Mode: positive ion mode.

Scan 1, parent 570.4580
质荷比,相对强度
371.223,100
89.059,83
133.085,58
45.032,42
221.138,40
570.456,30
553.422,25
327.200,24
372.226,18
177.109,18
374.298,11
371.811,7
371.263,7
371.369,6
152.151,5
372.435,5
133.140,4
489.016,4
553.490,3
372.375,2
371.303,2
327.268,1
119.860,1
Tentative composition C29H64NO9+. This scan alone may not settle the call. RT = 8.3 min

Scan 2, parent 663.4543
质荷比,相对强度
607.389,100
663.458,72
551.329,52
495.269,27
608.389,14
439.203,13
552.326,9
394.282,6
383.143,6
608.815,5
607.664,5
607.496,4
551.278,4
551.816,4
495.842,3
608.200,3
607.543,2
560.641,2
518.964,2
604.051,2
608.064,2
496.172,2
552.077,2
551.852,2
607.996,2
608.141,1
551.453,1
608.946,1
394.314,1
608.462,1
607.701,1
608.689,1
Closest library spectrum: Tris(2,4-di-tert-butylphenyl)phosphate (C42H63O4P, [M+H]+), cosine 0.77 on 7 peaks; too weak to name it. Ranked ion formulas (unconfirmed): C49H59O+, score 0.08. Mass differences fit C4H8 to 607.389. RT = 8.6 min

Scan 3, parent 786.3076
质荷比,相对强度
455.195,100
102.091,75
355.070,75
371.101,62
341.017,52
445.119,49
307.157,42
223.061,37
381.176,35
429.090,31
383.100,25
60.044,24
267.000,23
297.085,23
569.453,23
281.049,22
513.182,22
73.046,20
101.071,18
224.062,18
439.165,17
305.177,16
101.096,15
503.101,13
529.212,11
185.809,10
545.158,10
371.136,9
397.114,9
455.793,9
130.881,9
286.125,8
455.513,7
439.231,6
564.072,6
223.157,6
Low-mass fragments fit 101.071 C4H9N2O+, 60.044 C2H6NO+. RT = 7.8 min

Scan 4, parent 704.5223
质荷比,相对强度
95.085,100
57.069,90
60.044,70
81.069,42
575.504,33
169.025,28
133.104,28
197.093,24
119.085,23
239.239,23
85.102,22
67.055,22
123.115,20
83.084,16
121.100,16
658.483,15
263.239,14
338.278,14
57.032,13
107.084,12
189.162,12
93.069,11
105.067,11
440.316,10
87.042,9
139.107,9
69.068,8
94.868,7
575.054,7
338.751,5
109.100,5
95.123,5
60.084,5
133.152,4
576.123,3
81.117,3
Tentative composition C38H75NO8P+. Class: Glycerophospholipids. RT = 9.1 min.
Annotated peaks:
  57.032 = C3H5O+
  57.069 = C4H9+
  67.055 = C5H7+
  81.069 = C6H9+
  83.084 = C6H11+
  85.102 = C6H13+
  93.069 = C7H9+
  95.085 = C7H11+
  107.084 = C8H11+
  109.100 = C8H13+
  119.085 = C9H11+
  121.100 = C9H13+
  169.025 = C4H10O5P+
  197.093 = C7H18O4P+
  575.504 = C37H67O4+
  658.483 = C36H69NO7P+ (C2H6O lost)

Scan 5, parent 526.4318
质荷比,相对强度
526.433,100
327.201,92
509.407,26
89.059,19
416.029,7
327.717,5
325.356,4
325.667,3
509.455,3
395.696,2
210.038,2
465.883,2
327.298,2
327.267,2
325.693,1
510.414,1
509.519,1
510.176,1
C27H60NO8+; most likely C27H56O8 as [M+NH4]+. No structure assigned. RT = 9.6 min.
Structure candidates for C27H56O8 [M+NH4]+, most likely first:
  0.09 CCCCCCCCCCCCCOCCOCCOCCOCCOCCOCCOCCO
  0.03 CCCCCCCCCCCC(C)OCCOCCOCCOCCOCCOCCOCCO (in silico)
  0.88 not listed
Annotated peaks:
  327.201 = C14H31O8+
  509.407 = C27H57O8+ (NH3 lost)
  526.433 = precursor

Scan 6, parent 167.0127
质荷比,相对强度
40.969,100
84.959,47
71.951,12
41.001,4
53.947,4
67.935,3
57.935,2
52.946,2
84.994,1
Reads as inorganic or metal-containing ion. RT = 10.0 min

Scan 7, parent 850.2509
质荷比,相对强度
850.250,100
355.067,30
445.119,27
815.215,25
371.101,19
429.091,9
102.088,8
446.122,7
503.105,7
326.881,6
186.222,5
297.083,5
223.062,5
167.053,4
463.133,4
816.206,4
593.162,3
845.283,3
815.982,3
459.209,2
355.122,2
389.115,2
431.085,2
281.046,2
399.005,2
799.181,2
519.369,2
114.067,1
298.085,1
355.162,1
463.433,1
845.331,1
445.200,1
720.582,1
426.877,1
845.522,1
Reads as siloxane background ion. RT = 7.5 min

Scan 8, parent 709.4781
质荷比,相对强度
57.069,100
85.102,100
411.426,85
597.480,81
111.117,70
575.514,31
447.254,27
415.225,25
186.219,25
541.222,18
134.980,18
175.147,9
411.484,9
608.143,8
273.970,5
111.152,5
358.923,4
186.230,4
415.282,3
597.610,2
[M+Na]+ of C38H71O8P; probably CCCCCC=CCC=CCCCCCCCC(=O)OC(COC(=O)CCCCCCCCCCCCCCC)COP(=O)(O)OC or a near isomer. Class: Glycerophospholipids. This scan alone may not settle the call. RT = 7.9 min.
Structure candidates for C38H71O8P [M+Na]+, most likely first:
  0.23 CCCCCC=CCC=CCCCCCCCC(=O)OC(COC(=O)CCCCCCCCCCCCCCC)COP(=O)(O)OC
  0.10 CCCC=CCC=CCCCCCCCC(=O)OC(COC(=O)CCCCCCCCCCCCCCCCC)COP(=O)(O)OC
  0.06 CCCCCCC=CCC=CCCCCCCCC(=O)OC(COC(=O)CCCCCCCCCCCCCC)COP(=O)(O)OC
  0.05 CCCCCC=CCC=CCCCCCCCCCC(=O)OC(COC(=O)CCCCCCCCCCCCC)COP(=O)(O)OC
  0.04 CCCCCCC=CCC=CCCCCCCCCCC(=O)OC(COC(=O)CCCCCCCCCCCC)COP(=O)(O)OC
  0.52 not listed
Annotated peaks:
  57.069 = C4H9+
  85.102 = C6H13+
  111.117 = C8H15+
  175.147 = C13H19+
  415.225 = C21H36O6P+

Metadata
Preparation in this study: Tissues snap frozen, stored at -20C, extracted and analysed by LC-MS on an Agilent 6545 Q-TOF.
Sample metadata: material: nortrilobolide; run type: standard
Project: Thapsia Chemical Defense
Keywords: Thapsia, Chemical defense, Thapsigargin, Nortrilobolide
